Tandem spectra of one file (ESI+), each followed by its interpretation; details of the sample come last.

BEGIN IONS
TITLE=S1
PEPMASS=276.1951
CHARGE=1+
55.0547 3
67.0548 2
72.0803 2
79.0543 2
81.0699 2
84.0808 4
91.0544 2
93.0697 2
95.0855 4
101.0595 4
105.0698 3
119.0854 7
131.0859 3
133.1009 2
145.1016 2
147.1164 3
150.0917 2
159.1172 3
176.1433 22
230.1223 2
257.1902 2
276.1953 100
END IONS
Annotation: Ion C17H26NO2+, likely [M+H]+ of C17H25NO2; structure open. This scan alone may not settle the call. Estimated probability 0.81. Elutes at 3.2 min.
Chance of each structure for C17H25NO2 [M+H]+: tert-butyl 2-benzylpiperidine-1-carboxylate, CC(C)(C)OC(=O)N1CCCCC1Cc1ccccc1: 0.10; tert-butyl 5-butyl-1,3-dihydroisoindole-2-carboxylate, CCCCc1ccc2c(c1)CN(C(=O)OC(C)(C)C)C2: 0.05; something else: 0.85

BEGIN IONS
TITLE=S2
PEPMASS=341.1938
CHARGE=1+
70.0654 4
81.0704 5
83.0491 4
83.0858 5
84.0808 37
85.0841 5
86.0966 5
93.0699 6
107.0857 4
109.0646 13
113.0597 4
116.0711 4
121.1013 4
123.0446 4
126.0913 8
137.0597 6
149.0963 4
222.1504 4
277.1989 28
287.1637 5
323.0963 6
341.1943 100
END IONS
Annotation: Small ions: 126.0913 C7H12NO+, 116.0711 C5H10NO2+, 109.0646 C7H9O+, 93.0699 C7H9+, 86.0966 C5H12N+, 84.0808 C5H10N+, 83.0858 C6H11+, 81.0704 C6H9+. Possible markers: 84.0808 (lysine or pipecolate immonium). Elutes at 3.3 min.

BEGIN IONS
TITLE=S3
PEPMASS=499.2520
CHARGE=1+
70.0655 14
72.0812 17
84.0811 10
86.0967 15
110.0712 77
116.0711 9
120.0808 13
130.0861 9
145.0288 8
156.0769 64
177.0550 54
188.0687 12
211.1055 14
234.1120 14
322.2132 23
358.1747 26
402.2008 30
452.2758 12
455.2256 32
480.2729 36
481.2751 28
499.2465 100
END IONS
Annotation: Small ions: 156.0769 C6H10N3O2+, 120.0808 C8H10N+, 116.0711 C5H10NO2+, 110.0712 C5H8N3+, 86.0967 C5H12N+, 84.0811 C5H10N+, 72.0812 C4H10N+, 70.0655 C4H8N+. Possible markers: 120.0808 (phenylalanine immonium), 110.0712 (histidine immonium), 86.0967 (leucine or isoleucine immonium). Elutes at 3.1 min.

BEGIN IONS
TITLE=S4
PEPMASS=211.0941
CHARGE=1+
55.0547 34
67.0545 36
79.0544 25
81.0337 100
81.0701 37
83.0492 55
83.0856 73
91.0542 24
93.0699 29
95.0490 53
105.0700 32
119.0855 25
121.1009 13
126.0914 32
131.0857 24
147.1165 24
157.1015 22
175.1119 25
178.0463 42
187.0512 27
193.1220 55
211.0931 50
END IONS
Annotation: Tentative composition C9H16NaO4+. Estimated probability 0.76. Elutes at 3.3 min.
Chance of each structure for C9H16O4 [M+Na]+: Azelaic acid, O=C(O)CCCCCCCC(=O)O: 0.27; Suberic acid monomethyl ester, COC(=O)CCCCCCC(=O)O: 0.04; something else: 0.69

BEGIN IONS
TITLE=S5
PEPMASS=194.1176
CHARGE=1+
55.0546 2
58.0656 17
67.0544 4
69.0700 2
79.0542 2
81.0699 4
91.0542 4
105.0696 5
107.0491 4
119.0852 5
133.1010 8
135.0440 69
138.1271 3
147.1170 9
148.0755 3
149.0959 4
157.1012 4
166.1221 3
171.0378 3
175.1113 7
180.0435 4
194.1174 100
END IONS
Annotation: Neutral losses: C3H9N to 135.0440. Ion formula C11H16NO2+; adduct and structure open. This scan alone may not settle the call. Estimated probability 0.96. Elutes at 3.2 min.

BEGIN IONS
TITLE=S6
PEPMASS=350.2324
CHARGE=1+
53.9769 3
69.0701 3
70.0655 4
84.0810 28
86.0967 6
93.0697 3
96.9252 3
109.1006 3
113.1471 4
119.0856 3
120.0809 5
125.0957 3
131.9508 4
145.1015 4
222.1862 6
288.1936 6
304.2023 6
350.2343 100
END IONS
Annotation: Tentative composition C20H32NO4+. Estimated probability 0.66. Elutes at 3.2 min.
Chance of each structure for C20H31NO4 [M+H]+: C=C1CCC(O)C2(C)CCC3C(CN4CCCC4C(=O)O)COC3C12: 0.13; something else: 0.87

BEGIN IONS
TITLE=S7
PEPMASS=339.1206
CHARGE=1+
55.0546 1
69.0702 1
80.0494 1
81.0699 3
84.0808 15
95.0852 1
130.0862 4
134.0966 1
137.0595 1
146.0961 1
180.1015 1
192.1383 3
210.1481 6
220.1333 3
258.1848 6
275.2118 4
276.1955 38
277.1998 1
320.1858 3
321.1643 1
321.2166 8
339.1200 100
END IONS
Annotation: Small ions: 130.0862 C6H12NO2+, 84.0808 C5H10N+, 81.0699 C6H9+. Possible markers: 84.0808 (lysine or pipecolate immonium). Elutes at 3.3 min.

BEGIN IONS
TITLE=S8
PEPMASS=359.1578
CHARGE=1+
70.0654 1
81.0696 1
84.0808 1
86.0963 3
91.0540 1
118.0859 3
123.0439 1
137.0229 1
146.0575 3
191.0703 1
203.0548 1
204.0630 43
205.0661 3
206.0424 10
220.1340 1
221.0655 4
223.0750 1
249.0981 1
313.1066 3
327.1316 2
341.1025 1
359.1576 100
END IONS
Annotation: Tentative composition C17H24N2NaO5+. Estimated probability 0.62. Elutes at 3.2 min.

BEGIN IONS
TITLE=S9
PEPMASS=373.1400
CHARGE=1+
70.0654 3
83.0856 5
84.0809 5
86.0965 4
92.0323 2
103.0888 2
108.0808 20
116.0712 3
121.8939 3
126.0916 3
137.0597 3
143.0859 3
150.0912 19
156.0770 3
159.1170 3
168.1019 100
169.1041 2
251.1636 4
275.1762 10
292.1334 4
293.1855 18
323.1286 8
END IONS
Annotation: Small ions: 150.0912 C9H12NO+, 108.0808 C7H10N+, 84.0809 C5H10N+, 83.0856 C6H11+. Elutes at 3.1 min.

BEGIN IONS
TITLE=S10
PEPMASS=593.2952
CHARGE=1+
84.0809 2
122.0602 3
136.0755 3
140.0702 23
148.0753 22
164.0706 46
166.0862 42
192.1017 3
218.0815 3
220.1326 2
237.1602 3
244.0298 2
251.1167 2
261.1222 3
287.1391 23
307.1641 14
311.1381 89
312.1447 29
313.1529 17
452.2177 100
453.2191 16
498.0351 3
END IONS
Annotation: Main product ions: 452.2177 C25H30N3O5+, 311.1381 C18H19N2O3+, 164.0706 C9H10NO2+. Ion C32H41N4O7+, likely [M+H]+ of C32H40N4O7; structure open. Estimated probability 0.88. Elutes at 3.2 min.

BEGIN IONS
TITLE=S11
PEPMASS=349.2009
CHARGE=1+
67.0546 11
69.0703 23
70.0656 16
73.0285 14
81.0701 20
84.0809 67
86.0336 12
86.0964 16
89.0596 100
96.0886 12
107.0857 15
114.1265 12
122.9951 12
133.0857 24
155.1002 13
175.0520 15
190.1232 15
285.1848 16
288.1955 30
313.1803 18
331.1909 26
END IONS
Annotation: Neutral losses: H2O to 331.1909, 2 H2O to 313.1803, CH2O2 + H2O to 285.1848. Small ions: 133.0857 C6H13O3+, 107.0857 C8H11+, 89.0596 C4H9O2+, 86.0964 C5H12N+, 84.0809 C5H10N+, 81.0701 C6H9+, 70.0656 C4H8N+, 69.0703 C5H9+. Possible markers: 133.0857 (polyethylene glycol unit), 89.0596 (polyethylene glycol unit), 86.0964 (leucine or isoleucine immonium). Elutes at 3.2 min.

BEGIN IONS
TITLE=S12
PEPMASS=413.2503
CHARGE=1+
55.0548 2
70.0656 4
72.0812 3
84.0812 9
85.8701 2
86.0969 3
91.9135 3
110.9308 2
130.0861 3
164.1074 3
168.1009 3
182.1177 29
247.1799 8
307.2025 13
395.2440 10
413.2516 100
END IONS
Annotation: Small ions: 164.1074 C10H14NO+, 130.0861 C6H12NO2+, 86.0969 C5H12N+, 84.0812 C5H10N+, 72.0812 C4H10N+, 70.0656 C4H8N+, 55.0548 C4H7+. Possible markers: 84.0812 (lysine or pipecolate immonium), 70.0656 (proline immonium). Elutes at 3.2 min.

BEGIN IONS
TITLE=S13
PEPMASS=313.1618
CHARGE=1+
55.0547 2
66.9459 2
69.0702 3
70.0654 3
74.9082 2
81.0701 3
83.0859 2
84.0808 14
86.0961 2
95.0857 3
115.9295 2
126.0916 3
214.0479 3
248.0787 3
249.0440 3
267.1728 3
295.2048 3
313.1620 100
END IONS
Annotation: Small ions: 126.0916 C7H12NO+, 95.0857 C7H11+, 86.0961 C5H12N+, 84.0808 C5H10N+, 83.0859 C6H11+, 81.0701 C6H9+, 70.0654 C4H8N+, 69.0702 C5H9+. Possible markers: 84.0808 (lysine or pipecolate immonium), 70.0654 (proline immonium). Elutes at 3.3 min.

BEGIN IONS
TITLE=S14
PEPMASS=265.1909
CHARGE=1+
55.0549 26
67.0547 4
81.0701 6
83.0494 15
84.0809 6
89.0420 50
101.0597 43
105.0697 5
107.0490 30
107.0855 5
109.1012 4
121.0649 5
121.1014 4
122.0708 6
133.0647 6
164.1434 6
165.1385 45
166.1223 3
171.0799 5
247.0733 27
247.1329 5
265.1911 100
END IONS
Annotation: Ion formula C15H25N2O2+; adduct and structure open. This scan alone may not settle the call. Estimated probability 0.93. Elutes at 3.2 min.
Chance of each structure: Ketobemidone, CCC(=O)C1(c2cccc(O)c2)CCN(C)CC1 as [M+NH4]+: 0.19; Methoxetamine, CCNC1(c2cccc(OC)c2)CCCCC1=O as [M+NH4]+: 0.10; Sophoranol, O=C1CCCC2C3CCCN4CCCC(O)(CN12)C34 as [M+H]+: 0.04; O=C1CCCC2(O)C3CCCN4CCCC(CN12)C34 as [M+H]+: 0.04; 6.beta.-Hydroxylupanine, O=C1CCCC2C3CC(C4CCCCN4C3)C(O)N12 as [M+H]+: 0.04; something else: 0.59

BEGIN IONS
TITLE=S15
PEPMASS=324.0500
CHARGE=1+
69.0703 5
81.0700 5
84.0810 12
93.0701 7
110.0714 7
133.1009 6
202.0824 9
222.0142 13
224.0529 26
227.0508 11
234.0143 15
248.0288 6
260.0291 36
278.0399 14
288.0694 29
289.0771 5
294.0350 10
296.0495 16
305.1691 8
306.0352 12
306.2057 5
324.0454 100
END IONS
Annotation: Small ions: 110.0714 C5H8N3+, 93.0701 C7H9+, 84.0810 C5H10N+, 81.0700 C6H9+, 69.0703 C5H9+. Possible markers: 110.0714 (histidine immonium), 84.0810 (lysine or pipecolate immonium). Elutes at 3.2 min.

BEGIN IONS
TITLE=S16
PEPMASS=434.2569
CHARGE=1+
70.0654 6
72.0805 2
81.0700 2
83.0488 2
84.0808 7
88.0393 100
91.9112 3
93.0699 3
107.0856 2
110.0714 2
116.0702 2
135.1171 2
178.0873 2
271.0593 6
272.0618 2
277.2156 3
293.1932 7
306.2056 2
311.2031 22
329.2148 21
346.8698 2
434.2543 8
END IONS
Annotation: Small ions: 88.0393 C3H6NO2+, 84.0808 C5H10N+, 70.0654 C4H8N+. Tentative formulas, best first: C21H40NO6S+ (80% of fragment height). Elutes at 3.1 min.

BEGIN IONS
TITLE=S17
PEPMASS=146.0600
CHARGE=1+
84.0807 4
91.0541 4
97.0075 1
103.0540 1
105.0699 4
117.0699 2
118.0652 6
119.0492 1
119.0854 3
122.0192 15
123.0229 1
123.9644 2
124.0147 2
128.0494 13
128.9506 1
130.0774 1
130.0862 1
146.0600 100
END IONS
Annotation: Neutral losses: H2O to 128.0494, CO to 118.0652. Ion formula C9H8NO+; adduct and structure open. Elutes at 3.2 min.

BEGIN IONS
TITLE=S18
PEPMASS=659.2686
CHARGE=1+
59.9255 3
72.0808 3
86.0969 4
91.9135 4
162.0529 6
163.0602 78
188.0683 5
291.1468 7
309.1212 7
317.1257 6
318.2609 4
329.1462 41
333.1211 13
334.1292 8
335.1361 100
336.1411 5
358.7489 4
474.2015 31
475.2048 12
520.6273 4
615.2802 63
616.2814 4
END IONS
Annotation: Neutral losses: CO2 to 615.2802. Tentative composition C33H40N4NaO9+. Estimated probability 0.74. Elutes at 3.2 min.

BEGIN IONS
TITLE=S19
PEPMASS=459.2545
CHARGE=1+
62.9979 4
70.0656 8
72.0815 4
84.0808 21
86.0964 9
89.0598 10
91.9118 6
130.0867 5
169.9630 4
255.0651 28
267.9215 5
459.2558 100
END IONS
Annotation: Small ions: 130.0867 C6H12NO2+, 89.0598 C4H9O2+, 86.0964 C5H12N+, 84.0808 C5H10N+, 72.0815 C4H10N+, 70.0656 C4H8N+. Possible markers: 89.0598 (polyethylene glycol unit), 86.0964 (leucine or isoleucine immonium), 84.0808 (lysine or pipecolate immonium). Elutes at 3.2 min.

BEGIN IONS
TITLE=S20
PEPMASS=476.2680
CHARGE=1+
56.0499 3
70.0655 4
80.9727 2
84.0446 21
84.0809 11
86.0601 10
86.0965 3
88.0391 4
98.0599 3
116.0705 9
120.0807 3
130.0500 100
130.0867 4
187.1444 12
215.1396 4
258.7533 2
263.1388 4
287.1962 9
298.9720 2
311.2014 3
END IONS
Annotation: Small ions: 130.0500 C5H8NO3+, 116.0705 C5H10NO2+, 86.0601 C4H8NO+, 84.0809 C5H10N+, 84.0446 C4H6NO+. Possible markers: 84.0446 (glutamate or glutamine fragment). Elutes at 3.2 min.

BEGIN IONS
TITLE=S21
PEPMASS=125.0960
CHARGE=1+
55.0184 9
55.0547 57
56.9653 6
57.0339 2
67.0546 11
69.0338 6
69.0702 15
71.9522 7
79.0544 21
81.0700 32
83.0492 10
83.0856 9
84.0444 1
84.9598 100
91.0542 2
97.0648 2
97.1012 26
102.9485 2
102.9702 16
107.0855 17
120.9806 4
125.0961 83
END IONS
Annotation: Neutral losses: H2O to 107.0855, CO to 97.1012, C3H6 to 83.0492, C2H6O to 79.0544. Ion C8H13O+, likely [M+H]+ of C8H12O; structure open. Estimated probability 0.78. Elutes at 3.2 min.

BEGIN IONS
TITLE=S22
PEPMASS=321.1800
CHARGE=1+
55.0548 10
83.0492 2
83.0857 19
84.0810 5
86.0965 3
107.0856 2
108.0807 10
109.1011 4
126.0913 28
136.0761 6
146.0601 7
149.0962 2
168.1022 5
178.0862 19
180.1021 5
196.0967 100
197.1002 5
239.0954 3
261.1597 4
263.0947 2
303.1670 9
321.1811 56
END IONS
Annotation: Tentative composition C17H25N2O4+. This scan alone may not settle the call. Estimated probability 0.78. Elutes at 3.2 min.

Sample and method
Sample origin: Mus musculus
Mass spectrometer: Q Exactive
Material: stool
Treatment: BBS (control)
Extract: methanol-water (1:1)
Time: surgery
Strain: C57BL/6N
Latitude and longitude as deposited: 42.06 N, 87.67 W
Method: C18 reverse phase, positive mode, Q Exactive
Sleep: ad libitum
Dataset: ONR Primary - Stool
